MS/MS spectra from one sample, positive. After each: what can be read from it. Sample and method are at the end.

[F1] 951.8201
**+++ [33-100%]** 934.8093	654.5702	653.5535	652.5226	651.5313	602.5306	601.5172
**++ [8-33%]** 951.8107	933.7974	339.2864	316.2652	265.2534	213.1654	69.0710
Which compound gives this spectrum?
Best ion formula, uncertain: C61H108NO6+. The selected precursor is its M+1 isotope peak. It comes off at 10.4 min.

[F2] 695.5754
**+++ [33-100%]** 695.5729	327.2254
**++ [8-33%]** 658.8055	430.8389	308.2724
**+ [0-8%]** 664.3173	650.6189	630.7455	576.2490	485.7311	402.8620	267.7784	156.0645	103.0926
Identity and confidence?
Ion formula C47H76NaO2+; adduct and structure open. This ion alone may not settle the call. Much of the strong signal is not assigned to this ion. It comes off at 10.4 min.

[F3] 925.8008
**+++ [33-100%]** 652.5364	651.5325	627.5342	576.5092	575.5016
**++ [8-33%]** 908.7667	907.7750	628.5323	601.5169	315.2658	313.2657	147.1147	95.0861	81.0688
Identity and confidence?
Best ion formula, uncertain: C59H106NO6+. It comes off at 10.3 min.

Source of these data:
Sample origin: Rattus norvegicus
Sample metadata: method: lipidomics CSH MS/MS positive; treatment: whole grain + resistant starch; group: pooled sample per diet group; material: plasma
Project: Metabolomics Workbench ST000343 - GNPS - Modification of metabolites by gut microbiota in response to diet
